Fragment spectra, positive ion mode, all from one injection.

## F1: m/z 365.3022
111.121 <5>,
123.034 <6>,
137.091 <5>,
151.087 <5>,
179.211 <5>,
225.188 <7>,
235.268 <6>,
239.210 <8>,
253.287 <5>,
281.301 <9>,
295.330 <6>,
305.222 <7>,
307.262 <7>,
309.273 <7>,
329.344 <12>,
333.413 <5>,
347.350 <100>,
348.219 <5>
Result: Composition C23H41O3+; not identified further. This scan alone may not settle the call. Some main peaks are unassigned, so the spectrum may be mixed. It comes off at 2056 s.

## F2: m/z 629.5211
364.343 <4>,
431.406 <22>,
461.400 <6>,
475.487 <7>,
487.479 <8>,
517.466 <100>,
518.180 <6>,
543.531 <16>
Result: Likely inorganic or metal-containing ion. This scan alone may not settle the call. Confidence 0.60. It comes off at 2059 s.

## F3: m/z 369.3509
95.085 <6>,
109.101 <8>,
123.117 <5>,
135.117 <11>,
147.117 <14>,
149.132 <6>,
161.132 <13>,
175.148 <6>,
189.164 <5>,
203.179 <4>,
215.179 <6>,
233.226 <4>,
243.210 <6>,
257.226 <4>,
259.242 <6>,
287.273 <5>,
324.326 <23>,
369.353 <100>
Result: Composition C27H45+; not identified further. Confidence 1.00. It comes off at 2066 s.
Peak assignments: 95.085 = C7H11+; 109.101 = C8H13+; 123.117 = C9H15+; 135.117 = C10H15+; 147.117 = C11H15+; 149.132 = C11H17+; 161.132 = C12H17+; 175.148 = C13H19+; 189.164 = C14H21+; 203.179 = C15H23+; 215.179 = C16H23+; 233.226 = C17H29+; 243.210 = C18H27+; 257.226 = C19H29+; 259.242 = C19H31+; 287.273 = C21H35+; 369.353 = precursor

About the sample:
Sample origin: Homo sapiens
Acquired on: LTQ Orbitrap Velos
Method: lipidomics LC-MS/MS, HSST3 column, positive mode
Treatment: mock infection (control)
Time: 48 h
Material: primary lung fibroblasts
Dataset: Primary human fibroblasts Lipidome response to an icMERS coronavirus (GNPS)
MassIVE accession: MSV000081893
